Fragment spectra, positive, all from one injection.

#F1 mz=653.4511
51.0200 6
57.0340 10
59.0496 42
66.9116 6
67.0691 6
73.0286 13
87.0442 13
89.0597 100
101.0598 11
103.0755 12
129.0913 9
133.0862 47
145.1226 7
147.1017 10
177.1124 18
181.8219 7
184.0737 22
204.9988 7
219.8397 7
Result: Fragments with one fitting formula: 147.1017 C7H15O3+, 145.1226 C8H17O2+, 133.0862 C6H13O3+, 129.0913 C7H13O2+, 103.0755 C5H11O2+, 101.0598 C5H9O2+, 89.0597 C4H9O2+, 87.0442 C4H7O2+, 73.0286 C3H5O2+, 59.0496 C3H7O+, 57.0340 C3H5O+. Possible markers: 133.0862 (polyethylene glycol unit), 89.0597 (polyethylene glycol unit). RT 367 s.

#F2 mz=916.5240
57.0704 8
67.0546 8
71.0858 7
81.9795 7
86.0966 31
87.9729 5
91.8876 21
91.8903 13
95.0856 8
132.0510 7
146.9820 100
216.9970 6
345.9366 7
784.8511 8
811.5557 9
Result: Fragments with one fitting formula: 95.0856 C7H11+, 86.0966 C5H12N+, 71.0858 C5H11+, 67.0546 C5H7+, 57.0704 C4H9+. Possible markers: 86.0966 (leucine or isoleucine immonium). RT 360 s.

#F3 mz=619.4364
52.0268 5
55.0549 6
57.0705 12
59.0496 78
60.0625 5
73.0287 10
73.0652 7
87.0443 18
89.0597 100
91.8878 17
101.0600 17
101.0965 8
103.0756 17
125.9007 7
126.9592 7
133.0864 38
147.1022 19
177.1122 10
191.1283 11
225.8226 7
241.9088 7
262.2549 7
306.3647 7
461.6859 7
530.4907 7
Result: Fragments with one fitting formula: 147.1022 C7H15O3+, 133.0864 C6H13O3+, 103.0756 C5H11O2+, 101.0965 C6H13O+, 101.0600 C5H9O2+, 89.0597 C4H9O2+, 87.0443 C4H7O2+, 73.0652 C4H9O+, 73.0287 C3H5O2+, 59.0496 C3H7O+, 57.0705 C4H9+. Possible markers: 133.0864 (polyethylene glycol unit), 89.0597 (polyethylene glycol unit). RT 402 s.

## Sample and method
Organism or sample type: Homo sapiens
Instrument: Q Exactive
Study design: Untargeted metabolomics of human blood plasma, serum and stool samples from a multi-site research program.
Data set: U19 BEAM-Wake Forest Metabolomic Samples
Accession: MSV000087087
